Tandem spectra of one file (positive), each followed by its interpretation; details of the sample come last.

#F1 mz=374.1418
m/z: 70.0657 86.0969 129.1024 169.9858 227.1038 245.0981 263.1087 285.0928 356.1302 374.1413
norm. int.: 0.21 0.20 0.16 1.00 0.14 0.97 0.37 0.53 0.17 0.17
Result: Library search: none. No formula scored well. By mass alone: 129.1024 C6H13N2O+, 86.0969 C5H12N+, 70.0657 C4H8N+. Possible markers: 70.0657 (proline immonium). tR 0.9 min.

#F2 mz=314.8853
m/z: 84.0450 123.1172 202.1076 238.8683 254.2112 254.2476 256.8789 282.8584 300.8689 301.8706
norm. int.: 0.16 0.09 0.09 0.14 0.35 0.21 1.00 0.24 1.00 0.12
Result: Reads as inorganic or metal-containing ion. tR 0.5 min.

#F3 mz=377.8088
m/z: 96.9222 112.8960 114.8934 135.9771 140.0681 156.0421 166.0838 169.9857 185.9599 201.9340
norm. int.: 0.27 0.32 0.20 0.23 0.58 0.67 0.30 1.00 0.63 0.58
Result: Reads as inorganic or metal-containing ion. tR 0.7 min.

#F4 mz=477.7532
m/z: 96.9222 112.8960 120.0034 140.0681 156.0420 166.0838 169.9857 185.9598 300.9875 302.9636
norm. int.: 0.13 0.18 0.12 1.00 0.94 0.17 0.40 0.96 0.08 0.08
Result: Reads as inorganic or metal-containing ion. tR 0.7 min.

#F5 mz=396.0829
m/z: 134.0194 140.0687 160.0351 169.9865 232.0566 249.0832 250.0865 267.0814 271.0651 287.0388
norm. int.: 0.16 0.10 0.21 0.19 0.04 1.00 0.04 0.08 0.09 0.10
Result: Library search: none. No formula scored well. tR 0.8 min.

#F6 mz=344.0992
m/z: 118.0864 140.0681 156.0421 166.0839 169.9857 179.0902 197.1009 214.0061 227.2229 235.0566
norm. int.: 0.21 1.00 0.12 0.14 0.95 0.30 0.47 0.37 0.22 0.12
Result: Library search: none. No formula scored well. By mass alone: 118.0864 C5H12NO2+. tR 0.8 min.

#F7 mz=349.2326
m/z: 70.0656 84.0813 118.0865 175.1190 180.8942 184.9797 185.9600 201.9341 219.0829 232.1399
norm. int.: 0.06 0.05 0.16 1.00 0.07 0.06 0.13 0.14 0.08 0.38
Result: Possibly a dimer of the ion at 175.1190. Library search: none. No formula scored well. By mass alone: 118.0865 C5H12NO2+, 70.0656 C4H8N+. tR 0.8 min.

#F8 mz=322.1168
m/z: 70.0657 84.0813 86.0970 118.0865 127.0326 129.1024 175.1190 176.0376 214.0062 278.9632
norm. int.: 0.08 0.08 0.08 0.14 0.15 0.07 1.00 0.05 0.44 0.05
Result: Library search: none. No formula scored well. By mass alone: 129.1024 C6H13N2O+, 118.0865 C5H12NO2+, 86.0970 C5H12N+, 84.0813 C5H10N+, 70.0657 C4H8N+. tR 0.9 min.

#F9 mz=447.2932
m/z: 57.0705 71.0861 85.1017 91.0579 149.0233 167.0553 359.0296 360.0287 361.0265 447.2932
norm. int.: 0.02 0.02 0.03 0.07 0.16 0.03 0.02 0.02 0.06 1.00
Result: Ion formula C21H44NaO8+; adduct and structure open. Another ion of the same compound would help confirm this. tR 0.5 min.

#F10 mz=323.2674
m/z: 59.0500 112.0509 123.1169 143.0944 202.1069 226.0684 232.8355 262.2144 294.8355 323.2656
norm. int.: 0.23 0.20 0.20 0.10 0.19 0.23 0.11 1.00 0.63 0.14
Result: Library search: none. No formula scored well. By mass alone: 123.1169 C9H15+, 112.0509 C4H6N3O+. tR 0.5 min.

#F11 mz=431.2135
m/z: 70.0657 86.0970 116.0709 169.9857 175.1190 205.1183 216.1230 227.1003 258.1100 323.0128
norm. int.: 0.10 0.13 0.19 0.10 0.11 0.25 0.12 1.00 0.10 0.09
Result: Best ion formula, uncertain: C18H31N4O8+. The call may need more than this one scan. tR 0.9 min.
Peak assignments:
  70.0657: C4H8N+
  86.0970: C5H12N+
  116.0709: C5H10NO2+
  175.1190: C6H15N4O2+
  205.1183: C8H17N2O4+
  216.1230: C10H18NO4+
  258.1100: C10H16N3O5+

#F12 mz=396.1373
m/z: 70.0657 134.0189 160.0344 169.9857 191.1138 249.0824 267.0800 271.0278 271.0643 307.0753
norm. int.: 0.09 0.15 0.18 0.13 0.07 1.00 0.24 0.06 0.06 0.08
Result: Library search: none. Ranked ion formulas (unconfirmed): C21H22N3O3S+, score 0.60. If right, neutral C21H21N3O3S, [M+H]+. By mass alone: 70.0657 C4H8N+. tR 0.9 min.

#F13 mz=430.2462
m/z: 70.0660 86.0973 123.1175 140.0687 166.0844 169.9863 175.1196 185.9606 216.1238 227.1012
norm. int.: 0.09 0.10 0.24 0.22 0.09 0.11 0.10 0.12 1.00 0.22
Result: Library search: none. No formula scored well. By mass alone: 123.1175 C9H15+. tR 0.8 min.

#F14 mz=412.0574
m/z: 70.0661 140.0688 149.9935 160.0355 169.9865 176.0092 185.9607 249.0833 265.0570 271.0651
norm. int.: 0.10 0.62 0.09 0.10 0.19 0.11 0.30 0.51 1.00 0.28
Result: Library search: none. Ranked ion formulas (unconfirmed): C17H15N3NaO6S+, score 0.09. tR 0.8 min.

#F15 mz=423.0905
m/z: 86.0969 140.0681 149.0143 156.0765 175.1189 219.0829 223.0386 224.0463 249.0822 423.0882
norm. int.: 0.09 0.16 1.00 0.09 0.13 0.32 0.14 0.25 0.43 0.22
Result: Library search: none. No formula scored well. By mass alone: 86.0969 C5H12N+. tR 0.8 min.

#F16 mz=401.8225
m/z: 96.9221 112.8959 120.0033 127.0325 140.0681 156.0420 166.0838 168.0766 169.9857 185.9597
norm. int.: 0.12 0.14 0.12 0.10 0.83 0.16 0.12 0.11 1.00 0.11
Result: Reads as inorganic or metal-containing ion. tR 0.7 min.

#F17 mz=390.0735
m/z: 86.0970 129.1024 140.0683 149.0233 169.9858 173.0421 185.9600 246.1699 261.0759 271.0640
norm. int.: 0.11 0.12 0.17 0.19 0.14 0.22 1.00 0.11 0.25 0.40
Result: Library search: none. Ranked ion formulas (unconfirmed): C15H15F3N3O4S+, score 0.87. If right, neutral C15H14F3N3O4S, [M+H]+. Under C15H15F3N3O4S+: main product ions: 261.0759 C12H15F2O2S+, 140.0683 C5H9F3N+, 129.1024 C6H13N2O+, 86.0970 C5H12N+. tR 0.8 min.

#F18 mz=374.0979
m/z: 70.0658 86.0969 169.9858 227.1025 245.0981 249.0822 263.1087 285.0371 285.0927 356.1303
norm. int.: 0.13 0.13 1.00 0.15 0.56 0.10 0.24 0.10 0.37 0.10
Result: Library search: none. No formula scored well. By mass alone: 86.0969 C5H12N+, 70.0658 C4H8N+. tR 0.9 min.

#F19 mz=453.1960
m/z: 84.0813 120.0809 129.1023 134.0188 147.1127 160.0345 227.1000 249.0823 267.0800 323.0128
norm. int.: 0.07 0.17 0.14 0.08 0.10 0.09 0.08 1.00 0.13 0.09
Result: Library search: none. No formula scored well. By mass alone: 129.1023 C6H13N2O+, 120.0809 C8H10N+, 84.0813 C5H10N+. Possible markers: 120.0809 (phenylalanine immonium). tR 0.9 min.

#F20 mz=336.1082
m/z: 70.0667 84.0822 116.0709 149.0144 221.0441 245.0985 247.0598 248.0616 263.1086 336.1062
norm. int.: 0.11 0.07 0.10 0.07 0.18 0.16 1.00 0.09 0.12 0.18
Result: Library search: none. No formula scored well. By mass alone: 116.0709 C5H10NO2+. tR 0.9 min.

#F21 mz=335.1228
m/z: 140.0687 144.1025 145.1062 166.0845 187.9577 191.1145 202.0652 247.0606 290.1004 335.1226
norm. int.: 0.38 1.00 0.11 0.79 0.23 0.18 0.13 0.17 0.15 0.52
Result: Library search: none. No formula scored well. By mass alone: 144.1025 C7H14NO2+. tR 0.8 min.

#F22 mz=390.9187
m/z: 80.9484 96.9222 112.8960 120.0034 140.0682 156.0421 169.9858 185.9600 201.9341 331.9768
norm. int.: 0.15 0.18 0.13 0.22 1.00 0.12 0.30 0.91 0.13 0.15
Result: Reads as inorganic or metal-containing ion. tR 0.7 min.

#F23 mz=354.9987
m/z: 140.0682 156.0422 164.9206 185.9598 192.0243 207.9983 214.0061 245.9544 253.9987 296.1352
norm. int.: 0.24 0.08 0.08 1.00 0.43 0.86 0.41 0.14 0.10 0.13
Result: Probably not a sample metabolite as such: iron adduct ion, FeC13H12N2O5Na+. tR 0.8 min.

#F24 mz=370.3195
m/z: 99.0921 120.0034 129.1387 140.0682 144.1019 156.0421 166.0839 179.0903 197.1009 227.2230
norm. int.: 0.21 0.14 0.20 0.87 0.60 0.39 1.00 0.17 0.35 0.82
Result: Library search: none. No formula scored well. By mass alone: 144.1019 C7H14NO2+, 129.1387 C7H17N2+, 99.0921 C5H11N2+. tR 0.8 min.

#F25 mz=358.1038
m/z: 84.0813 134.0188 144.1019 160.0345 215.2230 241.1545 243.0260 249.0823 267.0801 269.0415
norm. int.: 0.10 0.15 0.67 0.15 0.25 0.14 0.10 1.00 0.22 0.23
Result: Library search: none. No formula scored well. By mass alone: 144.1019 C7H14NO2+, 84.0813 C5H10N+. tR 0.8 min.

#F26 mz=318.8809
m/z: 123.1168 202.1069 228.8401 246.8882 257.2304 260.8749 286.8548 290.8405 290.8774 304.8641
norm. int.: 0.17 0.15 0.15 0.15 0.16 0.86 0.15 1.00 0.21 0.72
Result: Reads as inorganic or metal-containing ion. tR 0.6 min.

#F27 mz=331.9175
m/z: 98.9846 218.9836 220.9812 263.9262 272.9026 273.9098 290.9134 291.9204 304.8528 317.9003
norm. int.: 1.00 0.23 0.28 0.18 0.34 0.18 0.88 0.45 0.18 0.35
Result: Reads as inorganic or metal-containing ion. tR 0.6 min.

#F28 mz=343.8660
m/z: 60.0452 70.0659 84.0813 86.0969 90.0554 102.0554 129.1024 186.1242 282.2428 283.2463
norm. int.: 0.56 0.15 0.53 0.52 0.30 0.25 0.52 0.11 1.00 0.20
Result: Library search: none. No formula scored well. By mass alone: 129.1024 C6H13N2O+, 102.0554 C4H8NO2+, 90.0554 C3H8NO2+, 86.0969 C5H12N+, 84.0813 C5H10N+, 70.0659 C4H8N+. Possible markers: 86.0969 (leucine or isoleucine immonium), 84.0813 (lysine or pipecolate immonium). tR 0.6 min.

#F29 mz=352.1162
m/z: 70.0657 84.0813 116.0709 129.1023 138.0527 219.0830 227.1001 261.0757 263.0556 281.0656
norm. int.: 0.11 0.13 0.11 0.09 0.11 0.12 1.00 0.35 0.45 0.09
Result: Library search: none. No formula scored well. By mass alone: 129.1023 C6H13N2O+, 116.0709 C5H10NO2+, 84.0813 C5H10N+, 70.0657 C4H8N+. tR 0.9 min.

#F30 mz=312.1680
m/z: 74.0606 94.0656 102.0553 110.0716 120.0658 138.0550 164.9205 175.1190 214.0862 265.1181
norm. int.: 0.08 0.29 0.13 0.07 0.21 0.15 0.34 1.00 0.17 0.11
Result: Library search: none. No formula scored well. By mass alone: 138.0550 C7H8NO2+, 120.0658 C4H10NO3+, 110.0716 C5H8N3+, 102.0553 C4H8NO2+, 94.0656 C6H8N+, 74.0606 C3H8NO+. tR 0.9 min.

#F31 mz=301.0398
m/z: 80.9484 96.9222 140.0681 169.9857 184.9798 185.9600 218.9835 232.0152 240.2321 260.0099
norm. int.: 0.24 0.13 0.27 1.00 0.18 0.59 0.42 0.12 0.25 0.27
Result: Probably not a sample metabolite as such: iron adduct ion, FeC14H15NO3+. tR 0.6 min.

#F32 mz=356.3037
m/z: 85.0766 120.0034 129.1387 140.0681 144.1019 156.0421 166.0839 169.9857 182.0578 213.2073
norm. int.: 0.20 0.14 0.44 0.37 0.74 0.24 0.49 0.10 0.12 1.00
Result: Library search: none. No formula scored well. By mass alone: 144.1019 C7H14NO2+, 129.1387 C7H17N2+, 85.0766 C4H9N2+. tR 0.8 min.

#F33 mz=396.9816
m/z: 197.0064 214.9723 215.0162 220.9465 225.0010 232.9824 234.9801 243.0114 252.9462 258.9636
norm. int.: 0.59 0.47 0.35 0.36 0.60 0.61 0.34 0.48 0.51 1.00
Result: Reads as inorganic or metal-containing ion. tR 0.6 min.

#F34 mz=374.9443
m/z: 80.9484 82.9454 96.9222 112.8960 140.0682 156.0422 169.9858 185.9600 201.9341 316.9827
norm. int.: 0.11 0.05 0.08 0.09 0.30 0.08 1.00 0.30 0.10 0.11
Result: Reads as inorganic or metal-containing ion. tR 0.7 min.

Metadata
Organism: Vulcanidas insolatus
Acquired on: Q Exactive
Preparation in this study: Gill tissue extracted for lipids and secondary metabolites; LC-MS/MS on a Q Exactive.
Material: gill tissue
Data set: Bathymodiolus comp
Tags: metabolomics
